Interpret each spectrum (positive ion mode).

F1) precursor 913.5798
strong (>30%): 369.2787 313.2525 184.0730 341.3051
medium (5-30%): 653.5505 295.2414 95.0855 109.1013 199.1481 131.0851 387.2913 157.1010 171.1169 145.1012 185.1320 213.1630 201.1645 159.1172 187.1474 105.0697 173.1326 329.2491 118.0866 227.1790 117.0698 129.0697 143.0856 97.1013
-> Small ions: 173.1326 C13H17+, 171.1169 C13H15+, 159.1172 C12H15+, 157.1010 C12H13+, 145.1012 C11H13+, 143.0856 C11H11+, 129.0697 C10H9+, 118.0866 C5H12NO2+, 117.0698 C9H9+, 109.1013 C8H13+, 105.0697 C8H9+, 97.1013 C7H13+, 95.0855 C7H11+. Retention 50.8 min.

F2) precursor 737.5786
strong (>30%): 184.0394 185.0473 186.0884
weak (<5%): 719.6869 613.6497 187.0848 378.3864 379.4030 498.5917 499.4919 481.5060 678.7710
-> Candidate ion formulas, none certain: C39H82N2O8P+, score 0.09. Retention 55.3 min.

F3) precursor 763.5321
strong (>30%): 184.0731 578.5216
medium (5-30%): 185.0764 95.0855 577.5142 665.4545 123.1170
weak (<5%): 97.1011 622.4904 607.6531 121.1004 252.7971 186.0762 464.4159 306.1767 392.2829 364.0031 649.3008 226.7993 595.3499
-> Probably PS 34:1, C40H76NO10P, as [M+H]+. What was isolated is the M+1 isotope of that ion. Retention 51.0 min.

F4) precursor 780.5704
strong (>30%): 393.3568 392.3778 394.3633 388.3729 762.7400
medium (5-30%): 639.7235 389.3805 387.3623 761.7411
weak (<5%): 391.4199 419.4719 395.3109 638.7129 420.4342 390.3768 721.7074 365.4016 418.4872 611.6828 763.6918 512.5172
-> Tentative composition C43H84KNO6P+. Another ion of the same compound would help confirm this. Retention 58.5 min.

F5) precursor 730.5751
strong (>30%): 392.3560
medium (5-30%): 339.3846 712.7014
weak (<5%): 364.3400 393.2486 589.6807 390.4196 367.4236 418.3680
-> Tentative composition C41H81NO7P+. Retention 60.5 min.

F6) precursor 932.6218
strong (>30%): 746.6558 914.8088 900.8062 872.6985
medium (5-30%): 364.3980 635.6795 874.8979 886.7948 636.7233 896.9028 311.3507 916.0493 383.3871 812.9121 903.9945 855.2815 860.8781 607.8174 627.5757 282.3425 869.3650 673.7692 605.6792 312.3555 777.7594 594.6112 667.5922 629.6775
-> Tentative composition C49H91NO13P+. Some main peaks are unassigned, so the spectrum may be mixed. Retention 53.0 min.

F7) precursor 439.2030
strong (>30%): 383.1414 [C22H24O4P+ (C4H8 lost)] 327.0789 [C18H16O4P+ (C8H16 lost)] 439.2042 [C26H32O4P+ precursor]
medium (5-30%): 384.1450 328.0825
-> C26H32O4P+; most likely C26H31O4P as [M+H]+. No structure assigned. Retention 58.5 min.
Ranked candidates for C26H31O4P [M+H]+: 30% bis(4-tert-butylphenyl) phenyl phosphate, CC(C)(C)c1ccc(OP(=O)(Oc2ccccc2)Oc2ccc(C(C)(C)C)cc2)cc1 | 12% bis(2-tert-butylphenyl) phenyl phosphate, CC(C)(C)c1ccccc1OP(=O)(Oc1ccccc1)Oc1ccccc1C(C)(C)C | 3% (2,4-ditert-butylphenyl) diphenyl phosphate, CC(C)(C)c1ccc(OP(=O)(Oc2ccccc2)Oc2ccccc2)c(C(C)(C)C)c1 | 55% something else

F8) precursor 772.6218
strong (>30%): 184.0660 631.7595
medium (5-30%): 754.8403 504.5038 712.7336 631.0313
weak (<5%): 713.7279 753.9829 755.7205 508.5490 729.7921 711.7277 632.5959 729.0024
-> A weak lead: PC 36:0, C44H88NO8P, [M+H-H2O]+. Retention 61.2 min.

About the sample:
Organism: Homo sapiens
MS platform: LTQ Orbitrap Velos
Preparation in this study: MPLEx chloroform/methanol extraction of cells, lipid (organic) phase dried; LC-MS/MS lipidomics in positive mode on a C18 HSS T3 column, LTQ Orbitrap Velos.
Treatment: icMERS-CoV infection
Method: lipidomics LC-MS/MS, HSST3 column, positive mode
Material: primary lung fibroblasts
Time: 48 h
Study: Primary human fibroblasts Lipidome response to an icMERS coronavirus (GNPS)
